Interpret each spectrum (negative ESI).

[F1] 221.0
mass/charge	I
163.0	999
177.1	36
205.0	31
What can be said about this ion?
The ion is C8H5Cl2O3-. The selected precursor is its M+2 isotope peak. tR 1933 s. Collision energy 35.

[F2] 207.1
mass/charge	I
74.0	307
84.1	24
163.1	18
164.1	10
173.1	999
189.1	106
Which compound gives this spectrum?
Ion formula probably C10H11N2OS-. Possibly formed in the source. tR 1934 s. Collision energy 35.

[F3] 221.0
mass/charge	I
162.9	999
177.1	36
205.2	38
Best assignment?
The ion is C8H5Cl2O3-. The selected precursor is its M+2 isotope peak. tR 1935 s. Collision energy 35.

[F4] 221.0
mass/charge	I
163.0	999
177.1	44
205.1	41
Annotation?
The ion is C8H5Cl2O3-. The selected precursor is its M+2 isotope peak. tR 1939 s. Collision energy 35.

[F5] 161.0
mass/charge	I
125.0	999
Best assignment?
The ion is C6H3Cl2O-. Possibly formed in the source. tR 1939 s. Collision energy 35.

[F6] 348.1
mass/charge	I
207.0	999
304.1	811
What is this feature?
Tentatively Ampicillin, CC1(C)SC2C(NC(=O)C(N)c3ccccc3)C(=O)N2C1C(=O)O or a related isomer (C16H19N3O4S, [M-H]-). This scan alone may not settle the call. Confidence 0.68. tR 1940 s. Collision energy 35.
Candidates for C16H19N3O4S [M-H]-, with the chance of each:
Ampicillin, CC1(C)SC2C(NC(=O)C(N)c3ccccc3)C(=O)N2C1C(=O)O (0.68)
Penicillin T, CC1(C)SC2C(NC(=O)Cc3ccc(N)cc3)C(=O)N2C1C(=O)O (0.03)
other (0.29)

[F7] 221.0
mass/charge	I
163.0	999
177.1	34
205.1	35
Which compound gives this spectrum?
Ion formula probably C8H5Cl2O3-. The selected precursor is its M+2 isotope peak. tR 1941 s. Collision energy 35.

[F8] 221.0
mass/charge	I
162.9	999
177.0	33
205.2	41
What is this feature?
Ion formula probably C8H5Cl2O3-. The selected precursor is its M+2 isotope peak. tR 1942 s. Collision energy 35.

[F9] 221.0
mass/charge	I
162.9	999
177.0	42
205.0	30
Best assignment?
The ion is C8H5Cl2O3-. The selected precursor is its M+2 isotope peak. tR 1946 s. Collision energy 35.

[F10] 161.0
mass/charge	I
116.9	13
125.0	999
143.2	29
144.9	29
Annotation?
Ion formula probably C6H3Cl2O-. Possibly formed in the source. tR 1946 s. Collision energy 35.

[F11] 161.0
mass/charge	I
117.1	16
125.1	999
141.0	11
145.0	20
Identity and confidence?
Ion formula probably C6H3Cl2O-. Possibly formed in the source. tR 1948 s. Collision energy 35.

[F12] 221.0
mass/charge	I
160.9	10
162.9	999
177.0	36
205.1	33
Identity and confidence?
The ion is C8H5Cl2O3-. The selected precursor is its M+2 isotope peak. tR 1949 s. Collision energy 35.

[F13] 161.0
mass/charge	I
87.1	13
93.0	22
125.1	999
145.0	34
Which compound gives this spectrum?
The ion is C6H3Cl2O-. Possibly formed in the source. tR 1950 s. Collision energy 35.

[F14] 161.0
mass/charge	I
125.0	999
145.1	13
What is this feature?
The ion is C6H3Cl2O-. Possibly formed in the source. tR 1951 s. Collision energy 35.

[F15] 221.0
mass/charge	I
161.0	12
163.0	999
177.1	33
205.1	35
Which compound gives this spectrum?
Tentatively 2,4-Dichlorophenoxyacetic acid, O=C(O)COc1ccc(Cl)cc1Cl or a related isomer (C8H6Cl2O3, [M-H]-). The selected precursor is its M+2 isotope peak. Confidence 0.61. tR 1953 s. Collision energy 35.

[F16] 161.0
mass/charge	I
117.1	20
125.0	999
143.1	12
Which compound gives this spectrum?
The ion is C6H3Cl2O-. Possibly formed in the source. tR 1955 s. Collision energy 35.

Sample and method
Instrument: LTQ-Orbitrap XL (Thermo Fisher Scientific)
This injection: blank or medium control
Project: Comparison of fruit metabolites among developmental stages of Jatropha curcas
